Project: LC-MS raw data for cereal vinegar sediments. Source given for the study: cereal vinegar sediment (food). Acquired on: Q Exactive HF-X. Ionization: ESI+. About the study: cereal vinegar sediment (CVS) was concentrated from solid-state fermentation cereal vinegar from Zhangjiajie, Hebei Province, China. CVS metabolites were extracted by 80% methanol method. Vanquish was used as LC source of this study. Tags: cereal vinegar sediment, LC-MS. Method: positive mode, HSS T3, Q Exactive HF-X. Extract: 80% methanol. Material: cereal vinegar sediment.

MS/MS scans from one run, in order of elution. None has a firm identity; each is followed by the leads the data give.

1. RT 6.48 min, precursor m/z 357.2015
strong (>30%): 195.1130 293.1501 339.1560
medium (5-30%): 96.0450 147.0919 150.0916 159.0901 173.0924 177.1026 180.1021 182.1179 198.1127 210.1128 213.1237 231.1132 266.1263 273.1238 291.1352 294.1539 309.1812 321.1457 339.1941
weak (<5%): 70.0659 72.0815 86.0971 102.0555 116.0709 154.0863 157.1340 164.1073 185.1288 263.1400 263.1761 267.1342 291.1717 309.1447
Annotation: Fragments with one fitting formula: 173.0924 C7H13N2O3+, 150.0916 C9H12NO+, 147.0919 C9H11N2+, 96.0450 C5H6NO+.

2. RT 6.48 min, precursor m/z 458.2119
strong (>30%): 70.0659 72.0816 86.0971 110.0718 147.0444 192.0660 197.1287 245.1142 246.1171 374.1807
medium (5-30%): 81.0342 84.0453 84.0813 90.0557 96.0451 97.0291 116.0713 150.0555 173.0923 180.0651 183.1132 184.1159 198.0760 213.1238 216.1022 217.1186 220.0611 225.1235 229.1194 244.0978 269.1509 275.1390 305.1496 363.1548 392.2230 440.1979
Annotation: Ranked ion formulas (unconfirmed): C20H32N3O9+ (score 0.20, explains 91%). Fragments with one fitting formula: 173.0923 C7H13N2O3+, 116.0713 C5H10NO2+, 110.0718 C5H8N3+, 97.0291 C5H5O2+, 96.0451 C5H6NO+, 90.0557 C3H8NO2+, 86.0971 C5H12N+, 84.0813 C5H10N+, 84.0453 C4H6NO+, 81.0342 C5H5O+, 72.0816 C4H10N+, 70.0659 C4H8N+. Often a marker: 110.0718 (histidine immonium), 86.0971 (leucine or isoleucine immonium), 84.0453 (glutamate or glutamine fragment); isomers are possible.

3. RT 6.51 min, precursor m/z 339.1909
strong (>30%): 177.1028 [C10H13N2O+] 180.1024 [C10H14NO2+] 195.1133 [C10H15N2O2+] 208.0831 261.1238 [C14H17N2O3+ loss of C3H10O2] 303.1350 321.1458 339.1896 [C17H27N2O5+ (precursor)]
medium (5-30%): 69.0343 [C4H5O+] 70.0659 [C4H8N+] 72.0816 [C4H10N+] 81.0342 [C5H5O+] 84.0451 [C4H6NO+] 84.0814 [C5H10N+] 86.0972 [C5H12N+] 96.0449 [C5H6NO+] 99.0447 [C5H7O2+] 110.0717 111.0446 [C6H7O2+] 130.0871 [C6H12NO2+] 159.0910 164.1072 [C10H14NO+] 177.0544 [C10H9O3+] 178.0870 [C10H12NO2+] 183.1136 [C9H15N2O2+] 221.0925 [C11H13N2O3+] 236.1489 241.1553 [C12H21N2O3+ loss of C5H6O2] 247.1081 291.1347 [C15H19N2O4+ loss of C2H8O] 291.1717 [C16H23N2O3+ loss of CH4O2] 293.1507 [C15H21N2O4+ loss of C2H6O] 293.1874 [C16H25N2O3+ loss of CH2O2] 296.1626 309.1817 [C16H25N2O4+ loss of CH2O] 321.1093
Annotation: Ion formula probably C17H27N2O5+. This spectrum alone may not be enough to confirm it. Confidence 0.58.
